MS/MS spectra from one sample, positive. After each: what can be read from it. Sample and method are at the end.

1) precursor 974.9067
- strong [33-100%]: 676.6318 311.2367 [C22H31O+] 123.1166 [C9H15+] 121.1007 [C9H13+] 109.1008 [C8H13+] 97.1007 [C7H13+] 95.0850 [C7H11+]
- medium [8-33%]: 702.6451 675.6203 592.5334 578.5176 293.2261 [C22H29+] 283.2439 269.2270 [C20H29+] 265.2537 247.2433 227.1795 [C17H23+] 213.1633 [C16H21+] 199.1481 [C15H19+] 149.1324 [C11H17+] 137.1321 [C10H17+] 135.1168 [C10H15+] 111.1164 [C8H15+] 107.0849 [C8H11+] 96.0883 93.0698 [C7H9+]
- weak [0-8%]: 163.1480 [C12H19+] 110.1049
Interpretation: Ion formula probably C62H120NO6+. Eluted at 73.4 min.

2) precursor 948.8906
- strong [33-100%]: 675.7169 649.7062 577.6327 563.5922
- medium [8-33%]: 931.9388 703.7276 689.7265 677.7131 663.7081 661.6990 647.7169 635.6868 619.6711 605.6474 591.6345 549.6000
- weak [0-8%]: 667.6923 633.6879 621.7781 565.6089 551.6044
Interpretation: Ion formula probably C60H118NO6+. Eluted at 73.5 min.

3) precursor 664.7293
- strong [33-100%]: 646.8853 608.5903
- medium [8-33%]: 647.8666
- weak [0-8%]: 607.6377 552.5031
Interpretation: Likely inorganic or metal-containing ion. Estimated probability 0.80. Eluted at 73.5 min.

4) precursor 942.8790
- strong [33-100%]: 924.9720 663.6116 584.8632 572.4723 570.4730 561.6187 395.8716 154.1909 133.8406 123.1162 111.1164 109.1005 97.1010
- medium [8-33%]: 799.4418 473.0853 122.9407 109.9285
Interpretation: Ion formula probably C61H116NO5+. This scan alone may not settle the call. Eluted at 73.3 min.

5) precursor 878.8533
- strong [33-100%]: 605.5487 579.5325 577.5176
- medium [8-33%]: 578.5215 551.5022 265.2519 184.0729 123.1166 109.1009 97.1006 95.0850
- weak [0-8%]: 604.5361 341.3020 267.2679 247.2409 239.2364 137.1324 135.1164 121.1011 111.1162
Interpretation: By mass alone: 137.1324 C10H17+, 135.1164 C10H15+, 123.1166 C9H15+, 121.1011 C9H13+, 109.1009 C8H13+, 97.1006 C7H13+, 95.0850 C7H11+. Eluted at 73.3 min.

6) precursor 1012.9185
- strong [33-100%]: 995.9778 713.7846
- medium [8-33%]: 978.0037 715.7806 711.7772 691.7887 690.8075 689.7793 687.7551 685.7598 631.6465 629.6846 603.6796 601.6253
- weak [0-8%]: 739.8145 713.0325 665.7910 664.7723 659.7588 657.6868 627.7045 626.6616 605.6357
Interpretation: Composition C65H122NO6+; not identified further. This scan alone may not settle the call. Eluted at 73.3 min.

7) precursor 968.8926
- strong [33-100%]: 883.7990 [C57H105NO5+•] 801.8261 752.8344 684.5923 [C44H78NO4+] 663.6172 659.5966 [C43H79O4+] 593.0826 577.5048 [C36H67NO4+•] 519.0636 458.2783 432.0319 417.7863 353.9428 309.2722 179.0522 127.1343 123.1170 [C9H15+] 121.0009 109.1006 [C8H13+] 96.9269 95.0853 [C7H11+]
Interpretation: Ion formula probably C63H118NO5+. This scan alone may not settle the call. Estimated probability 0.72. Eluted at 73.4 min.

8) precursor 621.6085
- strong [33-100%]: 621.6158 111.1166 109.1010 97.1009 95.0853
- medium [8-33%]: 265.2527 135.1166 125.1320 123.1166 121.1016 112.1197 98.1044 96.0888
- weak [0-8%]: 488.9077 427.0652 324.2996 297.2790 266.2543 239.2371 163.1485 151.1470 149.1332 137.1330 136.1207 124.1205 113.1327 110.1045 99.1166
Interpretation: By mass alone: 135.1166 C10H15+, 125.1320 C9H17+, 123.1166 C9H15+, 121.1016 C9H13+, 111.1166 C8H15+, 109.1010 C8H13+, 97.1009 C7H13+, 95.0853 C7H11+. Eluted at 73.7 min.

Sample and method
Organism or sample type: Homo sapiens
Acquired on: LTQ Orbitrap Velos
Time: 7 hours
Treatment: MERS-CoV expressing RFP infection
Method: lipidomics, positive mode
Material: Calu-3 2B4 cells
Data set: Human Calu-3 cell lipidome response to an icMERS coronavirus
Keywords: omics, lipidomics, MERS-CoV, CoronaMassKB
